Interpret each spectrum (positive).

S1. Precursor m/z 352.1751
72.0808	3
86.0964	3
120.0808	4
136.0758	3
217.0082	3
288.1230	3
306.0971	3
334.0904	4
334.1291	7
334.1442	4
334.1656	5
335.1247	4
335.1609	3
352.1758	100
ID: Losses from the precursor: H2O to 334.1656. By mass alone: 136.0758 C8H10NO+, 120.0808 C8H10N+, 86.0964 C5H12N+, 72.0808 C4H10N+. Observed at 457 s.

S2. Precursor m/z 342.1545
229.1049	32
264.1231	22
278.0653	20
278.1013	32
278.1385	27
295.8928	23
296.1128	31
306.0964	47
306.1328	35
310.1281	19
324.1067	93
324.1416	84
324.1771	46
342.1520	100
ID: Ion formula probably C16H24NO7+. This ion alone may not settle the call. Observed at 469 s.

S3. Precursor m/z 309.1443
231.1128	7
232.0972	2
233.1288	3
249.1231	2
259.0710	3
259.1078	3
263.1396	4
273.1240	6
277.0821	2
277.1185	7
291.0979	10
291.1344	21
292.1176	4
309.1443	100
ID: Ion formula probably C15H21N2O5+. Observed at 468 s.
Peak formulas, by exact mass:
- 231.1128 C13H15N2O2+ (C2H6O3 lost)
- 232.0972 C13H14NO3+ (C2H7NO2 lost)
- 233.1288 C13H17N2O2+ (C2H4O3 lost)
- 249.1231 C13H17N2O3+ (C2H4O2 lost)
- 259.1078 C14H15N2O3+ (CH6O2 lost)
- 263.1396 C14H19N2O3+ (CH2O2 lost)
- 273.1240 C15H17N2O3+ (2 H2O lost)
- 277.1185 C14H17N2O4+ (CH4O lost)
- 291.1344 C15H19N2O4+ (H2O lost)
- 292.1176 C15H18NO5+ (NH3 lost)
- 309.1443 precursor

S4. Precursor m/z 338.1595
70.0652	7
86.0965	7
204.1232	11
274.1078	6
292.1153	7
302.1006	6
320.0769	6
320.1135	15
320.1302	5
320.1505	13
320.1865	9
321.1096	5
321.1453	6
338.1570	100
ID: Ion formula probably C17H24NO6+. This ion alone may not settle the call. Observed at 453 s.
Peak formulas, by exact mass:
- 70.0652 C4H8N+
- 86.0965 C5H12N+
- 204.1232 C9H18NO4+
- 274.1078 C15H16NO4+ (C2H8O2 lost)
- 320.1505 C17H22NO5+ (H2O lost)
- 338.1570 precursor

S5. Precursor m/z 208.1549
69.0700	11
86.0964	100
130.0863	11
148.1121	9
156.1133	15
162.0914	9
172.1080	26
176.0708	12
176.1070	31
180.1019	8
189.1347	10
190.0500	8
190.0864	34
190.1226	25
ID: Ion formula probably C9H22NO4+. This ion alone may not settle the call. Observed at 462 s.

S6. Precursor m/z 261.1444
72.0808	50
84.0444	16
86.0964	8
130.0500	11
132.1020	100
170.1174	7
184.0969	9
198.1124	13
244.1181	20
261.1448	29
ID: [M+H]+ of C11H20N2O5; a weak lead is gamma-Glutamylleucine, CC(C)CC(NC(=O)CCC(N)C(=O)O)C(=O)O or something close to it. Likely class: Carboxylic acids and derivatives. Observed at 463 s.
Peak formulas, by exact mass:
- 72.0808 C4H10N+
- 84.0444 C4H6NO+
- 86.0964 C5H12N+
- 130.0500 C5H8NO3+
- 132.1020 C6H14NO2+
- 170.1174 C9H16NO2+ (C2H5NO3 lost)
- 184.0969 C9H14NO3+ (C2H7NO2 lost)
- 198.1124 C10H16NO3+ (CH5NO2 lost)
- 244.1181 C11H18NO5+ (NH3 lost)
- 261.1448 precursor

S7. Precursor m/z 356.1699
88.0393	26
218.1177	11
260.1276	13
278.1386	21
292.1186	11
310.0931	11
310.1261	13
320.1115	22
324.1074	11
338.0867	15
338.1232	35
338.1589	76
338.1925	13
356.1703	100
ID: Ion formula probably C17H26NO7+. Observed at 474 s.

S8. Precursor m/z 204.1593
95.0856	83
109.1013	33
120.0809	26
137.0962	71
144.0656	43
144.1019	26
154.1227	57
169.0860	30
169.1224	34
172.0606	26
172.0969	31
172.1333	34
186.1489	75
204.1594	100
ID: C10H22NO3+; most likely C10H21NO3 as [M+H]+. No structure assigned. Observed at 469 s.
Peak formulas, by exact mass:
- 95.0856 C7H11+
- 109.1013 C8H13+ (C2H9NO3 lost)
- 120.0809 C8H10N+ (C2H12O3 lost)
- 137.0962 C9H13O+ (CH9NO2 lost)
- 144.1019 C7H14NO2+ (C3H8O lost)
- 154.1227 C9H16NO+ (CH6O2 lost)
- 169.1224 C10H17O2+ (H2O + NH3 lost)
- 172.1333 C9H18NO2+ (CH4O lost)
- 186.1489 C10H20NO2+ (H2O lost)
- 204.1594 precursor

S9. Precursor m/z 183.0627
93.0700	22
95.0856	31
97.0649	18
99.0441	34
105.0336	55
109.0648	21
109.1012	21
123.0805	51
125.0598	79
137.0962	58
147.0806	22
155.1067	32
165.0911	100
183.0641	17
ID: Ion formula probably C7H12NaO4+. This ion alone may not settle the call. Observed at 489 s.

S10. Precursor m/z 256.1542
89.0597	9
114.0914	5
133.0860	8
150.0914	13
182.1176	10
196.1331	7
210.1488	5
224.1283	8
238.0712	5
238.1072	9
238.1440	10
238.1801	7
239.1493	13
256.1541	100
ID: Ion formula probably C13H22NO4+. Observed at 463 s.
Peak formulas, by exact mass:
- 89.0597 C4H9O2+
- 114.0914 C6H12NO+
- 133.0860 C6H13O3+
- 150.0914 C9H12NO+
- 182.1176 C10H16NO2+ (C3H6O2 lost)
- 196.1331 C11H18NO2+ (C2H4O2 lost)
- 210.1488 C12H20NO2+ (CH2O2 lost)
- 224.1283 C12H18NO3+ (CH4O lost)
- 238.1440 C13H20NO3+ (H2O lost)
- 256.1541 precursor

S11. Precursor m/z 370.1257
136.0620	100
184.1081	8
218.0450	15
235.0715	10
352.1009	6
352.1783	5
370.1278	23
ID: Ion formula probably C16H16N7O4+. Observed at 460 s.
Peak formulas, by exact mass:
- 136.0620 C5H6N5+
- 218.0450 C11H8NO4+
- 235.0715 C11H11N2O4+
- 370.1278 precursor

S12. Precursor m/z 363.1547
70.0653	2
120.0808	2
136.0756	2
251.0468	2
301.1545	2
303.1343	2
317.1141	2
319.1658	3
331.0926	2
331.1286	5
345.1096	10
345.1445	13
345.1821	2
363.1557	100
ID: Ion formula probably C18H23N2O6+. Observed at 463 s.
Peak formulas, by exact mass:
- 70.0653 C4H8N+
- 120.0808 C8H10N+
- 136.0756 C8H10NO+
- 301.1545 C17H21N2O3+ (CH2O3 lost)
- 303.1343 C16H19N2O4+ (C2H4O2 lost)
- 317.1141 C16H17N2O5+ (C2H6O lost)
- 319.1658 C17H23N2O4+ (CO2 lost)
- 331.1286 C17H19N2O5+ (CH4O lost)
- 345.1445 C18H21N2O5+ (H2O lost)
- 363.1557 precursor

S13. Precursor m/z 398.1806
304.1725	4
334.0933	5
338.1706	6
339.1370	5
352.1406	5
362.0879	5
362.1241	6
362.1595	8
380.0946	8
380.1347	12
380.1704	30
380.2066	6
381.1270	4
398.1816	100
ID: Losses from the precursor: H2O to 380.1704, 2 H2O to 362.1595. Observed at 467 s.

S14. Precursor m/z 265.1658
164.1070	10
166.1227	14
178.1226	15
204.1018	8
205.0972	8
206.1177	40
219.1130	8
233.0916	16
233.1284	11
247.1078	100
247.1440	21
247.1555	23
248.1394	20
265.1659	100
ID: Losses from the precursor: NH3 to 248.1394, H2O to 247.1555. By mass alone: 166.1227 C10H16NO+, 164.1070 C10H14NO+. Observed at 488 s.

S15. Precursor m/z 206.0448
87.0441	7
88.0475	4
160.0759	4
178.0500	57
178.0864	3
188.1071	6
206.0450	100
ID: Ion formula probably C10H8NO4+. The call may need more than this one scan. Observed at 478 s.
Peak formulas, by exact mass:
- 178.0500 C9H8NO3+ (CO lost)
- 206.0450 precursor
Ranked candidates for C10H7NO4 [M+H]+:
- xanthurenic acid, O=C(O)c1cc(O)c2cccc(O)c2n1 (0.42)
- 6-hydroxykynurenic acid, O=C(O)c1cc(=O)c2cc(O)ccc2[nH]1 (0.03)
- none of these (0.55)

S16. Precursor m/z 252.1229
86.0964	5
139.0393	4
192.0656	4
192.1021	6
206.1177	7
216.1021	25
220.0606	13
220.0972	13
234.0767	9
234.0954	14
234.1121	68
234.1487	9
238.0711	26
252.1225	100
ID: C13H18NO4+; most likely C13H17NO4 as [M+H]+. No structure assigned. Observed at 456 s.
Peak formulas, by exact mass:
- 86.0964 C5H12N+
- 139.0393 C7H7O3+
- 192.0656 C10H10NO3+ (C3H8O lost)
- 192.1021 C11H14NO2+ (C2H4O2 lost)
- 206.1177 C12H16NO2+ (CH2O2 lost)
- 216.1021 C13H14NO2+ (2 H2O lost)
- 220.0972 C12H14NO3+ (CH4O lost)
- 234.1121 C13H16NO3+ (H2O lost)
- 252.1225 precursor

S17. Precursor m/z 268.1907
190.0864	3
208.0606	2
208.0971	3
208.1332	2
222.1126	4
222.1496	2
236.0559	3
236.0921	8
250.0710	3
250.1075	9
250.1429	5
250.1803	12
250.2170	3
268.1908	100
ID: Ion formula probably C15H26NO3+. Observed at 483 s.

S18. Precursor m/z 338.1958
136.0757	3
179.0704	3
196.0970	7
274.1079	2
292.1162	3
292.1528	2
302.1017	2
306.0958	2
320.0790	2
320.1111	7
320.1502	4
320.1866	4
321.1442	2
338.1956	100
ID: Ion formula probably C18H28NO5+. This ion alone may not settle the call. Observed at 465 s.

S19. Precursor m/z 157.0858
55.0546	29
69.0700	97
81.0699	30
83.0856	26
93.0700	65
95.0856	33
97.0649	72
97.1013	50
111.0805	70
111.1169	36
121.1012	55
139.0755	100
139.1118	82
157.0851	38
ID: C8H13O3+; most likely C8H12O3 as [M+H]+. No structure assigned. Observed at 455 s.
Peak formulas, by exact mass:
- 55.0546 C4H7+
- 69.0700 C5H9+ (C3H4O3 lost)
- 81.0699 C6H9+ (C2H4O3 lost)
- 83.0856 C6H11+ (C2H2O3 lost)
- 93.0700 C7H9+ (CH2O2 + H2O lost)
- 95.0856 C7H11+ (CH2O3 lost)
- 97.0649 C6H9O+ (C2H4O2 lost)
- 111.0805 C7H11O+ (CH2O2 lost)
- 139.0755 C8H11O2+ (H2O lost)
- 157.0851 precursor

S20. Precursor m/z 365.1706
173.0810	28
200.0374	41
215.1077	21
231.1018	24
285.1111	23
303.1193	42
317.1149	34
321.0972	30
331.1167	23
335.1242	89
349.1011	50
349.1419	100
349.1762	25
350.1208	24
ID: Likely calcium adduct ion: CaC12H32NO7Na+. Observed at 486 s.

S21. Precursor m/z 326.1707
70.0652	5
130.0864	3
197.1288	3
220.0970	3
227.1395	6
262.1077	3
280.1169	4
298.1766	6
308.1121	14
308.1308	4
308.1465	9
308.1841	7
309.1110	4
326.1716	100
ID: Ion formula probably C15H24N3O5+. This ion alone may not settle the call. Observed at 455 s.
Peak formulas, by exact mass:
- 70.0652 C4H8N+
- 130.0864 C6H12NO2+
- 197.1288 C10H17N2O2+
- 220.0970 C12H14NO3+
- 227.1395 C11H19N2O3+ (C4H5NO2 lost)
- 262.1077 C14H16NO4+ (CH8N2O lost)
- 298.1766 C14H24N3O4+ (CO lost)
- 326.1716 precursor

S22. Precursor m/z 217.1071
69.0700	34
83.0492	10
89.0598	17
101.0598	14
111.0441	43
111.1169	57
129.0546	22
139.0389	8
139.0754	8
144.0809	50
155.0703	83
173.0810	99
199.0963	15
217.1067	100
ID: Ion formula probably C10H17O5+. Observed at 479 s.
Peak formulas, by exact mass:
- 69.0700 C5H9+
- 83.0492 C5H7O+
- 89.0598 C4H9O2+
- 101.0598 C5H9O2+
- 111.0441 C6H7O2+
- 111.1169 C8H15+
- 129.0546 C6H9O3+ (C4H8O2 lost)
- 139.0389 C7H7O3+ (C3H10O2 lost)
- 139.0754 C8H11O2+ (C2H6O3 lost)
- 155.0703 C8H11O3+ (C2H6O2 lost)
- 173.0810 C8H13O4+ (C2H4O lost)
- 199.0963 C10H15O4+ (H2O lost)
- 217.1067 precursor

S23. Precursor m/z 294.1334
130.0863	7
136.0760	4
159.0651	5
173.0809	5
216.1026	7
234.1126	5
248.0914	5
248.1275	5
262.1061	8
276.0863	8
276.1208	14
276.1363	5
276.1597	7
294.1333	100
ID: Ion formula probably C15H20NO5+. Observed at 473 s.
Peak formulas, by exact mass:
- 130.0863 C6H12NO2+
- 136.0760 C8H10NO+
- 159.0651 C7H11O4+
- 173.0809 C8H13O4+
- 216.1026 C13H14NO2+ (C2H6O3 lost)
- 234.1126 C13H16NO3+ (C2H4O2 lost)
- 248.0914 C13H14NO4+ (C2H6O lost)
- 248.1275 C14H18NO3+ (CH2O2 lost)
- 294.1333 precursor

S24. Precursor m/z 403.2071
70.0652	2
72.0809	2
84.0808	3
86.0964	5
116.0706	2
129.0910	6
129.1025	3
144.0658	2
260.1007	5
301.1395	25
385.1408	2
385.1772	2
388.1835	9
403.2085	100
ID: By mass alone: 144.0658 C6H10NO3+, 129.1025 C6H13N2O+, 129.0910 C7H13O2+, 116.0706 C5H10NO2+, 86.0964 C5H12N+, 84.0808 C5H10N+, 72.0809 C4H10N+, 70.0652 C4H8N+. Candidate ion formulas, none certain: C18H31N2O8+ 0.40. Observed at 473 s.

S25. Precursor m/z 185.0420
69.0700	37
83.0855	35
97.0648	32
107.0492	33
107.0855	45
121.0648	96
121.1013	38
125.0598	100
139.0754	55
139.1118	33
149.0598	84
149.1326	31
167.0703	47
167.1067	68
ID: Not annotated. Observed at 456 s.

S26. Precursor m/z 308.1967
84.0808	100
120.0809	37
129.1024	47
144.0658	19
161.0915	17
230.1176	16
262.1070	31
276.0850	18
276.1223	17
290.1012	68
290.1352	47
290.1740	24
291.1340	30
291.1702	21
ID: C16H26N3O3+; most likely C16H25N3O3 as [M+H]+. No structure assigned. Observed at 464 s.

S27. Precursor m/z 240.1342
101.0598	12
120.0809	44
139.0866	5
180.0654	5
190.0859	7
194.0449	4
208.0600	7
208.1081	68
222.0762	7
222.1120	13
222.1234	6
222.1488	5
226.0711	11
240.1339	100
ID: Ion formula probably C11H18N3O3+. Observed at 457 s.
Peak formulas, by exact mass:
- 101.0598 C5H9O2+
- 120.0809 C8H10N+
- 139.0866 C7H11N2O+
- 180.0654 C9H10NO3+ (C2H8N2 lost)
- 208.1081 C10H14N3O2+ (CH4O lost)
- 222.1234 C11H16N3O2+ (H2O lost)
- 240.1339 precursor

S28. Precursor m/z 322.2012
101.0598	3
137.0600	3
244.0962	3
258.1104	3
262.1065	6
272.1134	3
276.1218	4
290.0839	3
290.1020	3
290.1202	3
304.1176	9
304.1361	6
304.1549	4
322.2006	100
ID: Ion formula probably C18H28NO4+. The call may need more than this one scan. Observed at 483 s.

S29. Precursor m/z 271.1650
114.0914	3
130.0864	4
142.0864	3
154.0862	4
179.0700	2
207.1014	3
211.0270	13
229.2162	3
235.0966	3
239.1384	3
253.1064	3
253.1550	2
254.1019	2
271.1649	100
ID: Losses from the precursor: H2O to 253.1550, CH4O to 239.1384. By mass alone: 154.0862 C8H12NO2+, 142.0864 C7H12NO2+, 130.0864 C6H12NO2+, 114.0914 C6H12NO+. Observed at 469 s.

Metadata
Listed for the study as a whole: Synechococcus, environmental samples
Acquired on: Q Exactive HF
Preparation in this study: Extracts analysed by reversed-phase LC-MS/MS on a Q Exactive HF in positive mode; triplicate injections.
Method: positive mode LC-MS/MS, Q Exactive HF
Data set: DOM Interlab-LCMS 2021 - Lab24
MassIVE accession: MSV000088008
